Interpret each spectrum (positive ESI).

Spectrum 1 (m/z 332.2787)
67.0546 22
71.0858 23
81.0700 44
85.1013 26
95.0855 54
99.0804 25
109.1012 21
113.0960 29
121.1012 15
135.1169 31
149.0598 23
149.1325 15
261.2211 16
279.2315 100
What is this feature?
Likely formula C18H34O4 ([M+NH4]+, ion C18H38NO4+). RT = 333 s.
Assigned peaks: 279.2315 C18H31O2+ (loss of 2 H2O + NH3); 261.2211 C18H29O+ (loss of H9NO3); 149.1325 C11H17+; 135.1169 C10H15+; 121.1012 C9H13+; 113.0960 C7H13O+; 109.1012 C8H13+; 99.0804 C6H11O+; 95.0855 C7H11+; 85.1013 C6H13+; 81.0700 C6H9+; 71.0858 C5H11+; 67.0546 C5H7+

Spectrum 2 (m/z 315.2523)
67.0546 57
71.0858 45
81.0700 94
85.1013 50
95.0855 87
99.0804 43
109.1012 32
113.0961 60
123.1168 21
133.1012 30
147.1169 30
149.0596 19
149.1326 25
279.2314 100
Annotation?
Likely formula C18H34O4 ([M+H]+, ion C18H35O4+). Likely class: Fatty Acyls. RT = 334 s.
Assigned peaks: 279.2314 C18H31O2+ (loss of 2 H2O); 149.1326 C11H17+; 147.1169 C11H15+; 133.1012 C10H13+; 123.1168 C9H15+; 113.0961 C7H13O+; 109.1012 C8H13+; 99.0804 C6H11O+; 95.0855 C7H11+; 85.1013 C6H13+; 81.0700 C6H9+; 71.0858 C5H11+; 67.0546 C5H7+

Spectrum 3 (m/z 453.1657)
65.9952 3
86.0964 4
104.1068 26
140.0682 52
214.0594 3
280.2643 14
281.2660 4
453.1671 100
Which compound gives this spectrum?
Low-mass fragments fit 104.1068 C5H14NO+, 86.0964 C5H12N+. Possible markers: 104.1068 (choline). Formula candidates: C19H30N2NaO7S+ 0.15. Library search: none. RT = 335 s

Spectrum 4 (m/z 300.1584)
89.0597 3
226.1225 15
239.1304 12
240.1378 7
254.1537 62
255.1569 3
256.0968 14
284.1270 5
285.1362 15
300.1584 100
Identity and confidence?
Ion formula probably C18H22NO3+. This scan alone may not settle the call. RT = 336 s.
Assigned peaks: 300.1584 precursor; 285.1362 C17H19NO3+•; 284.1270 C17H18NO3+ (loss of CH4); 256.0968 C15H14NO3+ (loss of C3H8); 254.1537 C17H20NO+ (loss of CH2O2); 240.1378 C16H18NO+ (loss of C2H4O2); 239.1304 C16H17NO+•; 226.1225 C15H16NO+ (loss of C3H6O2)

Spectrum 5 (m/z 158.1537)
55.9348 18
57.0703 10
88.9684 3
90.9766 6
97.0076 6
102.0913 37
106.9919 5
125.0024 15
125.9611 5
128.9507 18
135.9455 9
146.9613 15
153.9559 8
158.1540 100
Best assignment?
Likely formula C9H19NO ([M+H]+, ion C9H20NO+). RT = 337 s

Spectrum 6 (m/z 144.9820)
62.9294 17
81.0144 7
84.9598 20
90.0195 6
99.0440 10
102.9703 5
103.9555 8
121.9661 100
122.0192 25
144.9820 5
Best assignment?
Reads as inorganic or metal-containing ion. RT = 338 s

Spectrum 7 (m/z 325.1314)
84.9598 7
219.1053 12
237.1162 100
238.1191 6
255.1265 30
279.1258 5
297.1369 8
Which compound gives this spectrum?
Reads as calcium adduct ion (CaC15H25O5+). RT = 339 s

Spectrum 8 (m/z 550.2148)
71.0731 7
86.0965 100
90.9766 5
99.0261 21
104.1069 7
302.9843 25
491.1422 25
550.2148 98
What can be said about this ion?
Precursor loses C3H9N to 491.1422. Low-mass fragments fit 104.1069 C5H14NO+, 86.0965 C5H12N+. Possible markers: 86.0965 (leucine or isoleucine immonium). Formula: undetermined. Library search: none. RT = 340 s

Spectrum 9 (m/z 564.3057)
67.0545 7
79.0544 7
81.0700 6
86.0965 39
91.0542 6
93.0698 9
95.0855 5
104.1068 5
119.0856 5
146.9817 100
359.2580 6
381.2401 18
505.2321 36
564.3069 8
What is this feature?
Likely the lipid LPC 20:5 (C28H48NO7P, [M+Na]+). RT = 342 s.
Assigned peaks: 564.3069 precursor; 505.2321 C25H39NaO7P+ (loss of C3H9N); 359.2580 C23H35O3+; 146.9817 C2H5NaO4P+; 119.0856 C9H11+; 104.1068 C5H14NO+; 95.0855 C7H11+; 93.0698 C7H9+; 91.0542 C7H7+; 86.0965 C5H12N+; 81.0700 C6H9+; 79.0544 C6H7+; 67.0545 C5H7+

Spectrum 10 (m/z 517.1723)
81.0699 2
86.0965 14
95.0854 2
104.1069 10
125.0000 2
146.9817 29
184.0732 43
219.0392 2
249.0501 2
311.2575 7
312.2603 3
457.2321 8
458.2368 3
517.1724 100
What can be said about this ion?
Low-mass fragments fit 104.1069 C5H14NO+, 86.0965 C5H12N+. Possible markers: 104.1069 (choline). Formula: undetermined. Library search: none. RT = 343 s

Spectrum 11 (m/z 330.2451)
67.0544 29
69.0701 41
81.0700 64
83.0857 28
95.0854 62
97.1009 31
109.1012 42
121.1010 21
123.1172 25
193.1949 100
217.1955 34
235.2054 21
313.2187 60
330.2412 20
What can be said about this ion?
Precursor loses NH3 to 313.2187. Formula candidates: C18H36NO2S+ 0.83. Under C18H36NO2S+: assigned ions: 313.2187 C18H33O2S+, 235.2054 C16H27O+, 217.1955 C16H25+, 193.1949 C14H25+, 123.1172 C9H15+, 121.1010 C9H13+, 109.1012 C8H13+, 97.1009 C7H13+, 95.0854 C7H11+, 83.0857 C6H11+, 81.0700 C6H9+, 69.0701 C5H9+, 67.0544 C5H7+. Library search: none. RT = 343 s

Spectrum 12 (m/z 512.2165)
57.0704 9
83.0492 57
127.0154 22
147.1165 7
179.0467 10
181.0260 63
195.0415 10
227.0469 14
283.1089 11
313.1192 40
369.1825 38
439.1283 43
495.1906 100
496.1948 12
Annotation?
Precursor loses NH3 to 495.1906. Low-mass fragments fit 147.1165 C11H15+, 83.0492 C5H7O+, 57.0704 C4H9+. Formula candidates: C27H34ClF3NO3+ 0.13. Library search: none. RT = 344 s

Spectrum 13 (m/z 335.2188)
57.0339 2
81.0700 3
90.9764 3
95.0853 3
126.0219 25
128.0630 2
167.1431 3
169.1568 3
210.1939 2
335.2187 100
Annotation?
Ion formula probably C18H32NaO4+. This ion alone may not settle the call. RT = 344 s

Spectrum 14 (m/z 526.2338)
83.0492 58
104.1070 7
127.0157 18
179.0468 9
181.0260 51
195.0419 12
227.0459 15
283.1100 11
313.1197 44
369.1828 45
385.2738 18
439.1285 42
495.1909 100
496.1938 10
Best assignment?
Precursor loses CH5N to 495.1909. Low-mass fragments fit 104.1070 C5H14NO+, 83.0492 C5H7O+. Formula: undetermined. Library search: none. RT = 344 s

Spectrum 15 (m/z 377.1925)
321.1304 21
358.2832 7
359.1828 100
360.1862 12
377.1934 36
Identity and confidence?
Ion formula probably C19H30NaO6+. RT = 346 s.
Assigned peaks: 377.1934 precursor; 359.1828 C19H28NaO5+ (loss of H2O); 321.1304 C15H22NaO6+ (loss of C4H8)
Structure candidates for C19H30O6 [M+Na]+, most likely first: 3,4-dibutoxy-2-butyl-5,6-dihydroxybenzoic acid, CCCCOc1c(O)c(O)c(C(=O)O)c(CCCC)c1OCCCC 0.14; other 0.86

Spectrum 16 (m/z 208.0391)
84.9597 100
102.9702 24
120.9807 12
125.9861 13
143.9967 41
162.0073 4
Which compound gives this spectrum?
Reads as calcium adduct ion (CaC7H10N3O2+). RT = 347 s

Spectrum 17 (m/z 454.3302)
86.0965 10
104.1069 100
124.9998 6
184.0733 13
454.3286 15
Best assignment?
Likely the lipid LPC O-14:0 (C22H48NO6P, [M+H]+). RT = 348 s.
Assigned peaks: 454.3286 precursor; 184.0733 C5H15NO4P+; 124.9998 C2H6O4P+; 104.1069 C5H14NO+; 86.0965 C5H12N+

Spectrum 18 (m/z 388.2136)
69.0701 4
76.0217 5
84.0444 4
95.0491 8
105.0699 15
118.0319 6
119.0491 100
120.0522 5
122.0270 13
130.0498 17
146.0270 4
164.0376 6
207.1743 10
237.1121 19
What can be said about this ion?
Ion formula probably C19H34NO5S+. This scan alone may not settle the call. RT = 350 s.
Assigned peaks: 237.1121 C13H17O4+; 207.1743 C14H23O+; 164.0376 C5H10NO3S+; 146.0270 C5H8NO2S+; 130.0498 C5H8NO3+; 122.0270 C3H8NO2S+; 119.0491 C8H7O+; 118.0319 C4H8NOS+; 105.0699 C8H9+; 95.0491 C6H7O+; 84.0444 C4H6NO+; 76.0217 C2H6NS+; 69.0701 C5H9+

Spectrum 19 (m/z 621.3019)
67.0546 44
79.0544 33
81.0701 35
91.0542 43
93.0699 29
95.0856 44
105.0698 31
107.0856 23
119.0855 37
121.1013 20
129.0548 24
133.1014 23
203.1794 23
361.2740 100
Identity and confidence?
Tentatively the lipid LPI 20:4 (C29H49O12P, [M+H]+). RT = 350 s.
Assigned peaks: 361.2740 C23H37O3+; 203.1794 C15H23+; 133.1014 C10H13+; 129.0548 C6H9O3+; 121.1013 C9H13+; 119.0855 C9H11+; 107.0856 C8H11+; 105.0698 C8H9+; 95.0856 C7H11+; 93.0699 C7H9+; 91.0542 C7H7+; 81.0701 C6H9+; 79.0544 C6H7+; 67.0546 C5H7+

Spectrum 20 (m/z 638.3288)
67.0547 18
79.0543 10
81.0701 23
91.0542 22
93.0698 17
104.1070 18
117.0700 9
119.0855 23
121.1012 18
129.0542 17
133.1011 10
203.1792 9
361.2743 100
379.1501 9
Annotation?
Likely the lipid LPI 20:4 (C29H49O12P, [M+NH4]+). RT = 351 s.
Assigned peaks: 379.1501 C16H28O8P+; 361.2743 C23H37O3+; 203.1792 C15H23+; 133.1011 C10H13+; 129.0542 C6H9O3+; 121.1012 C9H13+; 119.0855 C9H11+; 117.0700 C9H9+; 93.0698 C7H9+; 91.0542 C7H7+; 81.0701 C6H9+; 79.0543 C6H7+; 67.0547 C5H7+

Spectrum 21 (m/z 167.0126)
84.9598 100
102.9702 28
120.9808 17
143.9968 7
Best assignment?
Reads as inorganic or metal-containing ion. RT = 352 s

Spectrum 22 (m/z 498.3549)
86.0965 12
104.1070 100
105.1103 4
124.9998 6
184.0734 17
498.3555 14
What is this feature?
Likely formula C24H52NO7P ([M+H]+, ion C24H53NO7P+). Likely class: Glycerophospholipids. RT = 352 s.
Assigned peaks: 498.3555 precursor; 184.0734 C5H15NO4P+; 124.9998 C2H6O4P+; 104.1070 C5H14NO+; 86.0965 C5H12N+
Structure candidates for C24H52NO7P [M+H]+, most likely first: 1-O-(1-hydroxyhexadecyl)-glycero-3-phosphocholine, CCCCCCCCCCCCCCCC(O)OCC(O)COP(=O)([O-])OCC[N+](C)(C)C 0.30; CCCCCCCCCCCCCCC(O)COCC(O)COP(=O)([O-])OCC[N+](C)(C)C (in silico) 0.03; other 0.67

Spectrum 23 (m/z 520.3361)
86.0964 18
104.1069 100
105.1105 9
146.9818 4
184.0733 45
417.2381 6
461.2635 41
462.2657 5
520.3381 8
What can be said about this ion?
Likely formula C24H52NO7P ([M+Na]+, ion C24H52NNaO7P+). RT = 353 s.
Assigned peaks: 520.3381 precursor; 461.2635 C21H43NaO7P+ (loss of C3H9N); 417.2381 C19H39NaO6P+; 146.9818 C2H5NaO4P+; 104.1069 C5H14NO+; 86.0964 C5H12N+
Structure candidates for C24H52NO7P [M+Na]+, most likely first: 1-O-(1-hydroxyhexadecyl)-glycero-3-phosphocholine, CCCCCCCCCCCCCCCC(O)OCC(O)COP(=O)([O-])OCC[N+](C)(C)C 0.17; CCCCCCCCCCCCCCCCOOCC(O)COP(=O)([O-])OCC[N+](C)(C)C 0.05; other 0.78

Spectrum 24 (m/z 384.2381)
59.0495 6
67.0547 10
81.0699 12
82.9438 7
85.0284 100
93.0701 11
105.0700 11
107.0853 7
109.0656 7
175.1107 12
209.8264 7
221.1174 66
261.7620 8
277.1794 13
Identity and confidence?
Ion formula probably C20H34NO6+. RT = 353 s.
Assigned peaks: 277.1794 C17H25O3+; 221.1174 C13H17O3+; 109.0656 C7H9O+; 107.0853 C8H11+; 105.0700 C8H9+; 93.0701 C7H9+; 85.0284 C4H5O2+; 81.0699 C6H9+; 67.0547 C5H7+; 59.0495 C3H7O+

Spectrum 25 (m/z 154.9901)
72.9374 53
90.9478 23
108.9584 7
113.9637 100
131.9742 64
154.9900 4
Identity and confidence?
Reads as inorganic or metal-containing ion. RT = 353 s

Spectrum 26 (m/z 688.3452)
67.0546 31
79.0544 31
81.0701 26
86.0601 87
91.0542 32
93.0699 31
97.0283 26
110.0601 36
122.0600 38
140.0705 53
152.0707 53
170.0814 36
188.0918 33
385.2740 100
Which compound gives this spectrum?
[M+H]+ of C33H54NO12P; a weak lead is CCC=CCC=CCC=CCC=CCC=CCC=CCCC(=O)OC(CO)COP(=O)(O)OCCNCC1(O)OCC(O)C(O)C1O or something close to it. RT = 354 s.
Assigned peaks: 385.2740 C25H37O3+; 188.0918 C8H14NO4+; 170.0814 C8H12NO3+; 152.0707 C8H10NO2+; 140.0705 C7H10NO2+; 122.0600 C7H8NO+; 110.0601 C6H8NO+; 97.0283 C5H5O2+; 93.0699 C7H9+; 91.0542 C7H7+; 86.0601 C4H8NO+; 81.0701 C6H9+; 79.0544 C6H7+; 67.0546 C5H7+
Structure candidates for C33H54NO12P [M+H]+, most likely first: CCC=CCC=CCC=CCC=CCC=CCC=CCCC(=O)OCC(O)COP(=O)(O)OCCNCC1(O)OCC(O)C(O)C1O 0.30; CCC=CCC=CCC=CCC=CCC=CCC=CCCC(=O)OC(CO)COP(=O)(O)OCCNCC1(O)OCC(O)C(O)C1O 0.29; other 0.41

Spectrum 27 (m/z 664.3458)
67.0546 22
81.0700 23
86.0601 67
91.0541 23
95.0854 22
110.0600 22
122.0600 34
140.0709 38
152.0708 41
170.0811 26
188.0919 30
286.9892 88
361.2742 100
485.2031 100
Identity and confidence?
Likely formula C31H54NO12P ([M+H]+, ion C31H55NO12P+). RT = 354 s.
Assigned peaks: 361.2742 C23H37O3+; 188.0919 C8H14NO4+; 170.0811 C8H12NO3+; 152.0708 C8H10NO2+; 140.0709 C7H10NO2+; 122.0600 C7H8NO+; 110.0600 C6H8NO+; 95.0854 C7H11+; 91.0541 C7H7+; 86.0601 C4H8NO+; 81.0700 C6H9+; 67.0546 C5H7+
Structure candidates for C31H54NO12P [M+H]+, most likely first: CCCCCC=CCC=CCC=CCC=CCCCC(=O)OC(CO)COP(=O)(O)OCCNCC1(O)OCC(O)C(O)C1O (in silico) 0.08; CCCCCC=CCC=CCC=CCC=CCCCC(=O)OCC(O)COP(=O)(O)OCCNCC1(O)OCC(O)C(O)C1O (in silico) 0.03; other 0.89

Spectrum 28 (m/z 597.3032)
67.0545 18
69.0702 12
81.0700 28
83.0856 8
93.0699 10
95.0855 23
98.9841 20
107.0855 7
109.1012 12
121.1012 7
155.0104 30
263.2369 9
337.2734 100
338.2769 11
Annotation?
Tentatively the lipid LPI 18:2 (C27H49O12P, [M+H]+). RT = 354 s.
Assigned peaks: 337.2734 C21H37O3+; 263.2369 C18H31O+; 155.0104 C3H8O5P+; 121.1012 C9H13+; 109.1012 C8H13+; 107.0855 C8H11+; 98.9841 H4O4P+; 95.0855 C7H11+; 93.0699 C7H9+; 83.0856 C6H11+; 81.0700 C6H9+; 69.0702 C5H9+; 67.0545 C5H7+

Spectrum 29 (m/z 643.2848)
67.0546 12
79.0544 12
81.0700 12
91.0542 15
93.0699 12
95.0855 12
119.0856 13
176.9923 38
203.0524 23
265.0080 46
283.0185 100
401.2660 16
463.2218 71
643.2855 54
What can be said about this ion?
Tentatively the lipid LPI 20:4 (C29H49O12P, [M+Na]+). RT = 355 s.
Assigned peaks: 643.2855 precursor; 463.2218 C23H37NaO6P+; 283.0185 C6H13NaO9P+; 265.0080 C6H11NaO8P+; 203.0524 C6H12NaO6+; 176.9923 C3H7NaO5P+; 119.0856 C9H11+; 95.0855 C7H11+; 93.0699 C7H9+; 91.0542 C7H7+; 81.0700 C6H9+; 79.0544 C6H7+; 67.0546 C5H7+
